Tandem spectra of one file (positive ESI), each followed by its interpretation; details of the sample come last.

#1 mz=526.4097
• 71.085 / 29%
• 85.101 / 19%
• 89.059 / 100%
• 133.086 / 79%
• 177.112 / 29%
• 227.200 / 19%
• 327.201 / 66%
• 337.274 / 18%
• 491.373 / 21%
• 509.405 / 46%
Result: Assigned ions: 491.373 C30H51O5+, 227.200 C14H27O2+, 85.101 C6H13+, 71.085 C5H11+. Ion formula probably C30H56NO6+. The spectrum may be mixed. Retention time: 3.0 min. Collision energy 35.

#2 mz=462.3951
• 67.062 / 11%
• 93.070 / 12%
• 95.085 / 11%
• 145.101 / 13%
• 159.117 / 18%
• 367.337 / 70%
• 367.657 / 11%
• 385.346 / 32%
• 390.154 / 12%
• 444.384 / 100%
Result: Losses from the precursor: H2O to 444.384. Main product ions: 444.384 C29H50NO2+, 385.346 C27H45O+, 159.117 C12H15+, 145.101 C11H13+. C29H52NO3+; most likely C29H51NO3 as [M+H]+. No structure assigned. Likely class: Steroids and steroid derivatives. Retention time: 3.0 min. Collision energy 35.
Ranked candidates for C29H51NO3 [M+H]+: 0.49 CC(=O)NC1CC2C3CCC(C(C)CCCC(C)C)C3(C)CCC2C2(C)CCC(O)CC12O; 0.05 CC(=O)OC1CCC2(C)C3CCC4(C)C(C(C)CCCC(C)C)CCC4C3CC(O)C2(N)C1; 0.03 CC(=O)OC1CCC2(C)C(C1)C(O)C(N)C1C3CCC(C(C)CCCC(C)C)C3(C)CCC12; 0.43 something else

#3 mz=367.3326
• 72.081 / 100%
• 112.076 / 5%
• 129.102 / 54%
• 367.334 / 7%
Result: Fragment formulas: 129.102 C6H13N2O+, 112.076 C6H10NO+, 72.081 C4H10N+. C22H43N2O2+; most likely C22H42N2O2 as [M+H]+. No structure assigned. Retention time: 3.0 min. Collision energy 35.
Ranked candidates for C22H42N2O2 [M+H]+: 0.14 CCCCCCCCCCCCCCCC(=O)NCC(=O)N1CCCC1 (in silico); 0.86 something else

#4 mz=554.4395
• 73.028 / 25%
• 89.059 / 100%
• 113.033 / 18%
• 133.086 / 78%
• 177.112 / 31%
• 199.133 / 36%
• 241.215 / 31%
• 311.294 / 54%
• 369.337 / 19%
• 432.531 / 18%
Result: Low-mass fragments fit 133.086 C6H13O3+, 89.059 C4H9O2+, 73.028 C3H5O2+. Possible markers: 133.086 (polyethylene glycol unit), 89.059 (polyethylene glycol unit). The spectrum may be mixed. Retention time: 2.9 min. Collision energy 35.

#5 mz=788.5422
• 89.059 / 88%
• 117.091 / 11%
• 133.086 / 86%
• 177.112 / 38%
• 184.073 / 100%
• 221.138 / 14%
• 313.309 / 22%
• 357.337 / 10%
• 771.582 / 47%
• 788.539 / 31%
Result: Probably PS 36:2, C42H78NO10P, as [M+H]+. This scan alone may not settle the call. The spectrum may be mixed. Retention time: 3.0 min. Collision energy 35.

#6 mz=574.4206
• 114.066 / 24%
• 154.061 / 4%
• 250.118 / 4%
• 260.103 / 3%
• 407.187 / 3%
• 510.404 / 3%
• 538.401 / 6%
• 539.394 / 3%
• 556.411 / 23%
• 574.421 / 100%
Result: Losses from the precursor: H2O to 556.411, CH2O2 + H2O to 510.404. Assigned ions: 556.411 C33H54N3O4+, 538.401 C33H52N3O3+, 260.103 C13H14N3O3+, 250.118 C12H16N3O3+, 154.061 C6H8N3O2+, 114.066 C4H8N3O+. Ion formula probably C33H56N3O5+. Retention time: 3.0 min. Collision energy 35.

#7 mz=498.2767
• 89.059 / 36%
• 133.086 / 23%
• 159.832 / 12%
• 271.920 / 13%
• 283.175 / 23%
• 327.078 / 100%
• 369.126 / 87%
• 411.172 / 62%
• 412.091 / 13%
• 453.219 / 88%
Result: Losses from the precursor: C2H7N to 453.219. Low-mass fragments fit 133.086 C6H13O3+, 89.059 C4H9O2+. Possible markers: 133.086 (polyethylene glycol unit), 89.059 (polyethylene glycol unit). Retention time: 3.0 min. Collision energy 35.

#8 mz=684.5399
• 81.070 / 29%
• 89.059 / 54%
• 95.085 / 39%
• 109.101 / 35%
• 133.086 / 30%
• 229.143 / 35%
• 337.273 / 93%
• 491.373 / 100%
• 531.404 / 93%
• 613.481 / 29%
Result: Ion formula probably C39H74NO8+. Retention time: 3.0 min. Collision energy 35.

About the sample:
Source: Homo sapiens
MS platform: Obitrap ID-X Tribrid
Clinical group: deceased body donor
Method: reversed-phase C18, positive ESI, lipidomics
Decomposition stage: Fresh
Material: tibial bone
Time: 2-10 days (fresh, pre-placement)
Dataset: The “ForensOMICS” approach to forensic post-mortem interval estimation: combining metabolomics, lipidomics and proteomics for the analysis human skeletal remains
